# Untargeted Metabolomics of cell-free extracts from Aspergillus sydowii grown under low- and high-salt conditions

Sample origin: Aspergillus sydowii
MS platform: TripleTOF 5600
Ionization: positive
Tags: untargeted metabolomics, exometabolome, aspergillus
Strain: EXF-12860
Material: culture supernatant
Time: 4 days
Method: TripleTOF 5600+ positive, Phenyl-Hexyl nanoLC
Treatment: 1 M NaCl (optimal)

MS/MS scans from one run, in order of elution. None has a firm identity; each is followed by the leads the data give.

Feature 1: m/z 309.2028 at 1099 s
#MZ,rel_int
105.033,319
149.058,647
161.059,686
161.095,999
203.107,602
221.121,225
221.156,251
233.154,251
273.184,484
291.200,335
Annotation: Precursor loses 2 H2O to 273.184. Likely formula C18H28O4 ([M+H]+, ion C18H29O4+).

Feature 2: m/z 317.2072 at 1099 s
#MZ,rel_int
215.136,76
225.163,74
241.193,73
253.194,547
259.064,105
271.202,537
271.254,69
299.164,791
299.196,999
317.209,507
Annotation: Precursor loses H2O to 299.196, CH2O2 to 271.202, CH2O2 + H2O to 253.194. Ion formula C20H29O3+; adduct and structure open. This scan alone may not settle the call.

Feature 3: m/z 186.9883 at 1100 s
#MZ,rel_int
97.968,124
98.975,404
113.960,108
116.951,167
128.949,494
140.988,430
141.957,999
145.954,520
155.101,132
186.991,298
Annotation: Likely inorganic or metal-containing ion.

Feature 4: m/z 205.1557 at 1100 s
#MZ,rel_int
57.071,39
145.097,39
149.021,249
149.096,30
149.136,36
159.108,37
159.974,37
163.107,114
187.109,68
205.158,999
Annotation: Low-mass fragments fit 57.071 C4H9+.

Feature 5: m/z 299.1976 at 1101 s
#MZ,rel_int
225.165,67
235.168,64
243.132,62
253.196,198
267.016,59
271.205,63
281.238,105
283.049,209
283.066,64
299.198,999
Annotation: Precursor loses CO to 271.205. Best ion formula, uncertain: C20H27O2+. This scan alone may not settle the call.

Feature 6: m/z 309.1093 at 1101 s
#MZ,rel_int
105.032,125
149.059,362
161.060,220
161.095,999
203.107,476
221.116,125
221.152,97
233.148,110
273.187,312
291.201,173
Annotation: Tentative formulas, best first: C14H17N2O6+, score 0.08.

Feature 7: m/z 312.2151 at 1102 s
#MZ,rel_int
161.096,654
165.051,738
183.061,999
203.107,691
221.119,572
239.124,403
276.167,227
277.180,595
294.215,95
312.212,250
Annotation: Precursor loses H2O + NH3 to 277.180. Likely formula C17H26O4 ([M+NH4]+, ion C17H30NO4+). Some main peaks are unassigned, so the spectrum may be mixed.

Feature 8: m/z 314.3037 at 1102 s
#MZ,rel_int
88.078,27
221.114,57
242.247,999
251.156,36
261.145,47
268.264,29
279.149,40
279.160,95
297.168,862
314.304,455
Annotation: Best ion formula, uncertain: C19H40NO2+.
Ranked candidates for C19H39NO2 [M+H]+: CCCCCCCCCCCCCCC(=O)OCC(C)(C)N (in silico), p=0.15 | something else, p=0.85

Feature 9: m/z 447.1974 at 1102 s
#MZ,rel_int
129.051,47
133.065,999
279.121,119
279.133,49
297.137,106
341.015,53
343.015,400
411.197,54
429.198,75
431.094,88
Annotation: Likely formula C24H30O8 ([M+H]+, ion C24H31O8+). This scan alone may not settle the call.

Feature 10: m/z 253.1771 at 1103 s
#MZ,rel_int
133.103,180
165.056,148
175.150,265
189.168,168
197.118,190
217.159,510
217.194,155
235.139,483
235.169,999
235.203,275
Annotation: Precursor loses H2O to 235.169.

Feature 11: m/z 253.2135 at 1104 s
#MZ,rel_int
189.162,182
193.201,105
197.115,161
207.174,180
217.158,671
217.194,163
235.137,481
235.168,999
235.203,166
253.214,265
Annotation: Precursor loses H2O to 235.203, 2 H2O to 217.194, C2H6O to 207.174. Best ion formula, uncertain: C16H29O2+. This scan alone may not settle the call. Some main peaks are unassigned, so the spectrum may be mixed.

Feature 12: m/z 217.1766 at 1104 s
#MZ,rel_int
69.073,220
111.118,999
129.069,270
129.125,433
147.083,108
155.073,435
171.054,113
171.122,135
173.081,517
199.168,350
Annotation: Precursor loses H2O to 199.168. Low-mass fragments fit 111.118 C8H15+.

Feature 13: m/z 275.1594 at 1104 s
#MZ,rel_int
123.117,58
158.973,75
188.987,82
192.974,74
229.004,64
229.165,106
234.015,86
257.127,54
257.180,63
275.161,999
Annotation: Best ion formula, uncertain: C15H24NaO3+. Another ion of the same compound would help confirm this.

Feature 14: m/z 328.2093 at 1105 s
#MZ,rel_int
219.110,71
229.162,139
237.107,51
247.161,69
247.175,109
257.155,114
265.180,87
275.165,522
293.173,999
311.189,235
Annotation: Precursor loses H2O + NH3 to 293.173. Best ion formula, uncertain: C17H30NO5+.

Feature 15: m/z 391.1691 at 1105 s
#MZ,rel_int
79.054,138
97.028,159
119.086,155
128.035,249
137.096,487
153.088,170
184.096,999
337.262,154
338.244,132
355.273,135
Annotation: Tentative formulas, best first: C16H27N2O9+, score 0.12.

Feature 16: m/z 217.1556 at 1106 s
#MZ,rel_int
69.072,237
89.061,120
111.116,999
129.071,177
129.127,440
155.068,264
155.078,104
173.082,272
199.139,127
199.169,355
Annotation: Low-mass fragments fit 111.116 C8H15+, 89.061 C4H9O2+, 69.072 C5H9+.

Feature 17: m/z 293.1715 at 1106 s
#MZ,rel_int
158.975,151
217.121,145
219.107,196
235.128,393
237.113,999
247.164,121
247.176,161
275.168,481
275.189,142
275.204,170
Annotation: Precursor loses CH2O2 to 247.164. Likely formula C17H24O4 ([M+H]+, ion C17H25O4+). This scan alone may not settle the call.

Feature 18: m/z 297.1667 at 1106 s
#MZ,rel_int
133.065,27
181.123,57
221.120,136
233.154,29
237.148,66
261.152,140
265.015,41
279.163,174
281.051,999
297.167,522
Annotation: Likely siloxane background ion.

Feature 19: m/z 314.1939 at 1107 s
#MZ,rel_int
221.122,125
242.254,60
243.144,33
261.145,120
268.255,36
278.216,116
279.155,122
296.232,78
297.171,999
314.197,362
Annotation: Precursor loses NH3 to 297.171, H2O + NH3 to 279.155. Likely formula C16H24O5 ([M+NH4]+, ion C16H28NO5+).

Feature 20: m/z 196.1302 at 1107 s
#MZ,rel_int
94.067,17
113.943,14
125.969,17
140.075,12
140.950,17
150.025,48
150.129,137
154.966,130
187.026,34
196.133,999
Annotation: Unassigned.

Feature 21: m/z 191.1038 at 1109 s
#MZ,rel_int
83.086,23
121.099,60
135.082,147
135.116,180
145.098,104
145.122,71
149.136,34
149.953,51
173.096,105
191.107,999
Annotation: Precursor loses CH2O2 to 145.098. Low-mass fragments fit 83.086 C6H11+.

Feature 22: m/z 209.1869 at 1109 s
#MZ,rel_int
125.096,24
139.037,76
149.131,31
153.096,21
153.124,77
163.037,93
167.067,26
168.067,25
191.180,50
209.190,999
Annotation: Precursor loses C4H8 to 153.124.

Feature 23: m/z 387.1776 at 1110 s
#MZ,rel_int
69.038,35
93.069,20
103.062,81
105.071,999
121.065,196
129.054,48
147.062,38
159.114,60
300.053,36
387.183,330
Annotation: Likely formula C22H26O6 ([M+H]+, ion C22H27O6+).
Ranked candidates for C22H26O6 [M+H]+: Cc1ccc(C2OC3COC(c4ccc(C)cc4)OC3C(C(O)CO)O2)cc1, p=0.51 | Cc1ccc(C2OCC(C3OC(c4ccc(C)cc4)OC3C(O)CO)O2)cc1, p=0.05 | Cc1ccc(C2OCC(C(O)C(O)C3COC(c4ccc(C)cc4)O3)O2)cc1, p=0.04 | something else, p=0.40

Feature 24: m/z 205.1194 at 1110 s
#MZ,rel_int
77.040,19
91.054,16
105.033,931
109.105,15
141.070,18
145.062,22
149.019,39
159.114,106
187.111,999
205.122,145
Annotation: Precursor loses CH2O2 to 159.114. [M+H]+ of C13H16O2; best candidate, uncertain: (1-hydroxycyclohexyl)-phenylmethanone, O=C(c1ccccc1)C1(O)CCCCC1. Likely class: Organooxygen compounds.
Ranked candidates for C13H16O2 [M+H]+: (1-hydroxycyclohexyl)-phenylmethanone, O=C(c1ccccc1)C1(O)CCCCC1, p=0.52 | (2-hydroxycyclohexyl)-phenylmethanone, O=C(c1ccccc1)C1CCCCC1O, p=0.03 | something else, p=0.45

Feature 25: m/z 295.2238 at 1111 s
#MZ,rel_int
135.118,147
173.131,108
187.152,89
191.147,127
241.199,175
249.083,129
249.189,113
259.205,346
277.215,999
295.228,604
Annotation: Precursor loses H2O to 277.215, 2 H2O to 259.205. Best ion formula, uncertain: C18H31O3+.

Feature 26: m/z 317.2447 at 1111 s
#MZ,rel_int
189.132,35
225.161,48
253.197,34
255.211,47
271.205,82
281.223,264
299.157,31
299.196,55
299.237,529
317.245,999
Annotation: Precursor loses H2O to 299.237, 2 H2O to 281.223, C2H6O to 271.205. Likely formula C21H32O2 ([M+H]+, ion C21H33O2+).
Ranked candidates for C21H32O2 [M+H]+: 5beta-pregnan-3,20-dione, CC(=O)C1CCC2C3CCC4CC(=O)CCC4(C)C3CCC12C, p=0.13 | pregnenolone, CC(=O)C1CCC2C3CC=C4CC(O)CCC4(C)C3CCC12C, p=0.04 | something else, p=0.83

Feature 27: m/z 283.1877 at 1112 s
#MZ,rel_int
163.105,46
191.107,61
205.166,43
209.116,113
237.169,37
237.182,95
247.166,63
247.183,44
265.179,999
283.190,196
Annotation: Precursor loses H2O to 265.179. Likely formula C16H26O4 ([M+H]+, ion C16H27O4+). This scan alone may not settle the call.

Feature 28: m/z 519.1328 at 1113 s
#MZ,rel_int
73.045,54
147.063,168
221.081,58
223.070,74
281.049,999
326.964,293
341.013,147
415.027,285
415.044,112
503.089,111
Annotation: Likely siloxane background ion.

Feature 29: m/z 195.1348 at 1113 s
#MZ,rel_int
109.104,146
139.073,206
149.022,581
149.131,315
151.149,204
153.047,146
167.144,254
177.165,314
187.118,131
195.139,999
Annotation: Precursor loses CH2O2 to 149.131, C4H8 to 139.073.

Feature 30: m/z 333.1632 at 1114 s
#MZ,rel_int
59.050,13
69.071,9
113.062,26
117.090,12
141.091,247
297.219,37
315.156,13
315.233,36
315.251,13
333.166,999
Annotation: Best ion formula, uncertain: C17H26NaO5+. Another ion of the same compound would help confirm this.
